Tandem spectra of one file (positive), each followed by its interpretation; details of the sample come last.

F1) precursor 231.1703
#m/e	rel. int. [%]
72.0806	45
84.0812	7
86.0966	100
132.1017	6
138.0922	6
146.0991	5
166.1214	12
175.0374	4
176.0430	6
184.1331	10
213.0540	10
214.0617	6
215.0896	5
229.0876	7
Tentatively ValylIsoleucine, CCC(C)C(NC(=O)C(N)C(C)C)C(=O)O or a related isomer (C11H22N2O3, [M+H]+). Estimated probability 0.52. tR 50 s.
Fragment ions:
  72.0806 C4H10N+ loss of C7H13NO3
  84.0812 C5H10N+ loss of C6H13NO3
  86.0966 C5H12N+ loss of C6H11NO3
  132.1017 C6H14NO2+ loss of C5H9NO
  166.1214 C10H16NO+ loss of CH7NO2
  184.1331 C10H18NO2+ loss of CH5NO

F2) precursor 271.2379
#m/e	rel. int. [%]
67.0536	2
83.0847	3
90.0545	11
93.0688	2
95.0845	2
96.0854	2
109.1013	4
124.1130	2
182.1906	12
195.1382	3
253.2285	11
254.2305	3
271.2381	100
Tentative composition C15H31N2O2+. A better scan would help confirm this. Estimated probability 0.75. tR 294 s.
Chance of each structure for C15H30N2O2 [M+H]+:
  2-[dodecanimidoyl(methyl)amino]acetic acid, CCCCCCCCCCCC(=N)N(C)CC(=O)O 0.15
  other 0.85
Fragment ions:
  67.0536 C5H7+
  83.0847 C6H11+ loss of C9H20N2O2
  90.0545 C3H8NO2+ loss of C12H23N
  93.0688 C7H9+ loss of C8H22N2O2
  95.0845 C7H11+ loss of C8H20N2O2
  109.1013 C8H13+ loss of C7H18N2O2
  182.1906 C12H24N+ loss of C3H7NO2
  271.2381 precursor

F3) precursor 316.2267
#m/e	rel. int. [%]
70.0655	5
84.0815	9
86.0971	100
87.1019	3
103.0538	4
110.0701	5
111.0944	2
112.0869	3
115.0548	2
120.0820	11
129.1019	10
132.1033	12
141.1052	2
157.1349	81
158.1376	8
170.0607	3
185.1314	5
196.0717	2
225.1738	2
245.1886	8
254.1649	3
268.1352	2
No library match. Formula: undetermined. Small ions: 70.0655 C4H8N+. tR 181 s.

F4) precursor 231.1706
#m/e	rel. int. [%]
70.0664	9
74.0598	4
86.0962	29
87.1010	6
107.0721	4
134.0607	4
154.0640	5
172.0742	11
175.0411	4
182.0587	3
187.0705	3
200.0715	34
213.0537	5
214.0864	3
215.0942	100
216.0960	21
Ion formula C11H23N2O3+; adduct and structure open. A better scan would help confirm this. Much of the strong signal is not assigned to this ion. tR 40 s.

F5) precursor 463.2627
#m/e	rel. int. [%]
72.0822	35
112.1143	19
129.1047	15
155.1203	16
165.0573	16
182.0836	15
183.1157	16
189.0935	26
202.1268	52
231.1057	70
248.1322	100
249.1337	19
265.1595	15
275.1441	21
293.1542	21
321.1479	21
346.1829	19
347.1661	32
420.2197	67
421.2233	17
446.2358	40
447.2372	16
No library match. Formula: undetermined. Neutral losses: NH3 to 446.2358. tR 191 s.

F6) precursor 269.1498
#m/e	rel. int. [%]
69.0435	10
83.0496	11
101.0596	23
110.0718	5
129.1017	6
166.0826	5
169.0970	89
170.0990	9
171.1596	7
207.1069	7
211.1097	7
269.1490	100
Tentative composition C13H21N2O4+. Estimated probability 0.81. tR 31 s.
Chance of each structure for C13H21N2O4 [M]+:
  O=C(O)CCCCn1cc[n+](CCCCC(=O)O)c1 (in silico) 0.14
  other 0.86
Fragment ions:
  83.0496 C5H7O+ loss of C8H14N2O3
  101.0596 C5H9O2+ loss of C8H12N2O2
  129.1017 C6H13N2O+ loss of C7H8O3
  169.0970 C8H13N2O2+ loss of C5H8O2
  269.1490 precursor

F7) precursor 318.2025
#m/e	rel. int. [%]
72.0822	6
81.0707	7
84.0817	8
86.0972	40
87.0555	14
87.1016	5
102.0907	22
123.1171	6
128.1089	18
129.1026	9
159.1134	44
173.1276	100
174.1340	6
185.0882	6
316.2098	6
C14H28N3O5+; most likely C14H27N3O5 as [M+H]+. No structure assigned. A better scan would help confirm this. Estimated probability 0.92. tR 133 s.
Fragment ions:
  86.0972 C5H12N+
  87.0555 C3H7N2O+
  102.0907 C5H12NO+
  123.1171 C9H15+ loss of C5H13N3O5
  129.1026 C6H13N2O+ loss of C8H15NO4
  159.1134 C7H15N2O2+ loss of C7H13NO3
  173.1276 C8H17N2O2+ loss of C6H11NO3

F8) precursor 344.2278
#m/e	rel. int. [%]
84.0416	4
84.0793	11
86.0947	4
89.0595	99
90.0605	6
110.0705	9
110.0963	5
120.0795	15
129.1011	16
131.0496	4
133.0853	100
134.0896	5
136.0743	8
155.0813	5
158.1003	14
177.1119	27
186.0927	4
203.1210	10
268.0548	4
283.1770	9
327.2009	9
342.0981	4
Tentative composition C14H34NO8+. Another ion of the same compound would help confirm this. Estimated probability 0.64. tR 152 s.
Fragment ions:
  89.0595 C4H9O2+
  133.0853 C6H13O3+
  177.1119 C8H17O4+ loss of C6H17NO4
  327.2009 C14H31O8+ loss of NH3

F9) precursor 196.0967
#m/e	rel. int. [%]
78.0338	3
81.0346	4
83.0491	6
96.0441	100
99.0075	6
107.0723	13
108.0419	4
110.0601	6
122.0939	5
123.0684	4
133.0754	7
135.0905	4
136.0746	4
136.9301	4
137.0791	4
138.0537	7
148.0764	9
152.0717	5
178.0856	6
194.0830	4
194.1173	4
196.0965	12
Ion formula C10H14NO3+; adduct and structure open. A better scan would help confirm this. Estimated probability 0.98. tR 21 s.
Fragment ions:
  83.0491 C5H7O+ loss of C5H7NO2
  96.0441 C5H6NO+ loss of C5H8O2
  99.0075 C4H3O3+ loss of C6H11N
  107.0723 C7H9N+•
  110.0601 C6H8NO+ loss of C4H6O2
  136.0746 C8H10NO+ loss of C2H4O2
  148.0764 C9H10NO+ loss of CH4O2
  178.0856 C10H12NO2+ loss of H2O
  196.0965 precursor

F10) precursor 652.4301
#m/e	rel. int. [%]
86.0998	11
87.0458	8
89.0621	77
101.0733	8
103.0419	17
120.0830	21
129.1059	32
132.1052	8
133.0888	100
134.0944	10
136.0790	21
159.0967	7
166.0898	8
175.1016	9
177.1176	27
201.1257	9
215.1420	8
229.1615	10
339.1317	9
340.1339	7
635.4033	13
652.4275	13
Tentative composition C36H59N3NaO6+. Much of the strong signal is not assigned to this ion. tR 209 s.

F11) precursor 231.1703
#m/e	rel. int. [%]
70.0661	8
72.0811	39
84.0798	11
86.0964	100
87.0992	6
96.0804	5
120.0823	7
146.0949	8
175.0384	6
Tentatively H-Ile-Val-OH, CCC(C)C(N)C(=O)NC(C(=O)O)C(C)C or a related isomer (C11H22N2O3, [M+H]+). Class: Carboxylic acids and derivatives. Estimated probability 0.55. tR 51 s.
Chance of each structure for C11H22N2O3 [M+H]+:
  H-Ile-Val-OH, CCC(C)C(N)C(=O)NC(C(=O)O)C(C)C 0.50
  Leucylvaline, CC(C)CC(N)C(=O)NC(C(=O)O)C(C)C 0.06
  other 0.44
Fragment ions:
  72.0811 C4H10N+ loss of C7H13NO3
  84.0798 C5H10N+ loss of C6H13NO3
  86.0964 C5H12N+ loss of C6H11NO3
  96.0804 C6H10N+ loss of C5H13NO3

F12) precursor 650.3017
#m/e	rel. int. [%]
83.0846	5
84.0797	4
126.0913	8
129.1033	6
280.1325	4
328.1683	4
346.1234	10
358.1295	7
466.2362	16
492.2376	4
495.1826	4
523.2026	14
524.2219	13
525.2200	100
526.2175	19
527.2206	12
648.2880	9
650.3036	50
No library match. Ranked ion formulas (unconfirmed): C42H40N3O4+ 0.09. Small ions: 126.0913 C7H12NO+. tR 279 s.

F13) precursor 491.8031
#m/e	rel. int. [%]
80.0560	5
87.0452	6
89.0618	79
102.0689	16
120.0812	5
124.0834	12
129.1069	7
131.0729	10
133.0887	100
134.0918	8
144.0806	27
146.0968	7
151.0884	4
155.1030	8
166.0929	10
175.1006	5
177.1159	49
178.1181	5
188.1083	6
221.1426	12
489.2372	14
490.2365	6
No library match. Formula: undetermined. Small ions: 146.0968 C10H12N+, 144.0806 C10H10N+. tR 231 s.

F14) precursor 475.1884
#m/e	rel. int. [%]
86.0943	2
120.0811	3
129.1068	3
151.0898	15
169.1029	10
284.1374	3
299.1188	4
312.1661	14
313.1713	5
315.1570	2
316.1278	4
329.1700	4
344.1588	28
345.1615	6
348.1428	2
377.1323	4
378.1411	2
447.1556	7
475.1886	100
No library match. Formula: undetermined. Neutral losses: C2H4 to 447.1556. Small ions: 120.0811 C8H10N+. tR 250 s.

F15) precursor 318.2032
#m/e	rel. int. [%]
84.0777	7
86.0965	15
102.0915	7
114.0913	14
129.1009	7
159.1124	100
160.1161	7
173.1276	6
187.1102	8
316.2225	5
C14H28N3O5+; most likely C14H27N3O5 as [M+H]+. No structure assigned. Estimated probability 0.95. tR 129 s.
Chance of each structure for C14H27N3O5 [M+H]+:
  Ser-Val-Leu, CC(C)CC(NC(=O)C(NC(=O)C(N)CO)C(C)C)C(=O)O 0.25
  Ser-Val-Ile, CCC(C)C(NC(=O)C(NC(=O)C(N)CO)C(C)C)C(=O)O 0.12
  other 0.63
Fragment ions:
  86.0965 C5H12N+
  102.0915 C5H12NO+
  114.0913 C6H12NO+
  159.1124 C7H15N2O2+ loss of C7H13NO3
  173.1276 C8H17N2O2+ loss of C6H11NO3

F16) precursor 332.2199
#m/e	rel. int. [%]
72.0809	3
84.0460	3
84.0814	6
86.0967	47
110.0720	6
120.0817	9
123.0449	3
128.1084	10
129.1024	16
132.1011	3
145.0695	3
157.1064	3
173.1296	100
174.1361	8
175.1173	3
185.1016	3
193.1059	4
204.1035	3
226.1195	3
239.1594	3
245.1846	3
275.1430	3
C15H30N3O5+; most likely C15H29N3O5 as [M+H]+. No structure assigned. tR 174 s.

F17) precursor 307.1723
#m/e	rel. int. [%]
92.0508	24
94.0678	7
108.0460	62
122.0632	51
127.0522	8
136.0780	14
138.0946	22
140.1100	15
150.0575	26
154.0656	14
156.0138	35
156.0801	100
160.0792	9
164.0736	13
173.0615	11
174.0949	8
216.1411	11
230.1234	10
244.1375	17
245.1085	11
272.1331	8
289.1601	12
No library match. Formula: undetermined. Neutral losses: H2O to 289.1601. tR 229 s.

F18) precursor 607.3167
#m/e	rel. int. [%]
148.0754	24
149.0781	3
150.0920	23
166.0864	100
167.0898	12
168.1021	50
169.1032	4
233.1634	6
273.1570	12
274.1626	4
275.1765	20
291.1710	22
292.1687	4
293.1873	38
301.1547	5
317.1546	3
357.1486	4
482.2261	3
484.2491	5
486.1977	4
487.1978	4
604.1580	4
Tentative composition C33H43N4O7+. Class: Tetrapyrroles and derivatives. Estimated probability 0.88. tR 284 s.
Fragment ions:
  148.0754 C9H10NO+
  150.0920 C9H12NO+
  166.0864 C9H12NO2+
  168.1021 C9H14NO2+
  233.1634 C14H21N2O+
  291.1710 C16H23N2O3+
  292.1687 C20H22NO+
  293.1873 C19H23N3+•
  301.1547 C17H21N2O3+
  484.2491 C31H34NO4+ loss of C2H9N3O3

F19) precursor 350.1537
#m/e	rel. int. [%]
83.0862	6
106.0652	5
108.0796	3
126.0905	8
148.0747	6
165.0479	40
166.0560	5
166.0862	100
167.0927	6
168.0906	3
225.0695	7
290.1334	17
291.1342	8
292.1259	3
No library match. Ranked ion formulas (unconfirmed): C17H24N3O3S+ 0.82. If right, neutral C17H23N3O3S, [M+H]+. Assuming C17H24N3O3S+: fragment formulas: 225.0695 C10H13N2O2S+, 166.0862 C9H12NO2+, 165.0479 C8H9N2S+, 148.0747 C9H10NO+, 126.0905 C7H12NO+, 106.0652 C7H8N+, 83.0862 C6H11+. tR 295 s.

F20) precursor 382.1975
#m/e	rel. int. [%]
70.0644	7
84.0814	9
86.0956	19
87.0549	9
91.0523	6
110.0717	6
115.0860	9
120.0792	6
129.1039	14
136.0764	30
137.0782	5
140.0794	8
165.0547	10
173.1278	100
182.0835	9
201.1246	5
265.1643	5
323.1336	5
C18H28N3O6+; most likely C18H27N3O6 as [M+H]+. No structure assigned. Estimated probability 0.97. tR 146 s.
Chance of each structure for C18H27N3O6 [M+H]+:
  Ser-Leu-Tyr, CC(C)CC(NC(=O)C(N)CO)C(=O)NC(Cc1ccc(O)cc1)C(=O)O 0.30
  Ser-Ile-Tyr, CCC(C)C(NC(=O)C(N)CO)C(=O)NC(Cc1ccc(O)cc1)C(=O)O 0.12
  other 0.58
Fragment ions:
  70.0644 C4H8N+
  84.0814 C5H10N+
  86.0956 C5H12N+
  87.0549 C3H7N2O+
  110.0717 C5H8N3+
  115.0860 C5H11N2O+
  136.0764 C8H10NO+
  165.0547 C9H9O3+
  173.1278 C8H17N2O2+
  265.1643 C12H25O6+ loss of C6H3N3

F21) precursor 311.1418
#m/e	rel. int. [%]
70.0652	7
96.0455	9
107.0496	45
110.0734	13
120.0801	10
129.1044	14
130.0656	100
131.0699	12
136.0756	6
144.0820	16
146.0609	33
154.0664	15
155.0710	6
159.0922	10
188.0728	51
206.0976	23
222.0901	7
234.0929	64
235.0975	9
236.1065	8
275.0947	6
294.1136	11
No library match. Formula: undetermined. Neutral losses: NH3 to 294.1136. Small ions: 136.0756 C8H10NO+, 120.0801 C8H10N+, 107.0496 C7H7O+, 70.0652 C4H8N+. tR 176 s.

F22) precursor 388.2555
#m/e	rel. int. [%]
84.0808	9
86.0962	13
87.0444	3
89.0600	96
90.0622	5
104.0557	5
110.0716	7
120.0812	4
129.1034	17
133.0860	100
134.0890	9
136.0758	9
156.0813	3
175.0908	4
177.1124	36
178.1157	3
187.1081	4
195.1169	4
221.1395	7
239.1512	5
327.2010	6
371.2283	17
Likely Octaethylene glycol, OCCOCCOCCOCCOCCOCCOCCOCCO (C16H34O9, [M+NH4]+). Estimated probability 0.84. tR 167 s.
Chance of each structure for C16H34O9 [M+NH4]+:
  Octaethylene glycol, OCCOCCOCCOCCOCCOCCOCCOCCO 0.84
  other 0.16
Fragment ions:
  89.0600 C4H9O2+ (piece *CCOCCO)
  133.0860 C6H13O3+ (piece *CCOCCOCCO)
  177.1124 C8H17O4+ (piece *CCOCCOCCOCCO)
  327.2010 C14H31O8+ (piece *OCCOCCOCCOCCOCCOCCOCCO)
  371.2283 C16H35O9+ loss of NH3

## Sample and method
Sample origin: Homo sapiens
Mass spectrometer: maXis
Preparation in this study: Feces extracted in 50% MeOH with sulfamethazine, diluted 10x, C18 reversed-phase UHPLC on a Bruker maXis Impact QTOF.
Method: C18 RP-UHPLC, Bruker maXis Impact
Material: feces
Extract: 50% methanol
Treatment: with buffer
Clinical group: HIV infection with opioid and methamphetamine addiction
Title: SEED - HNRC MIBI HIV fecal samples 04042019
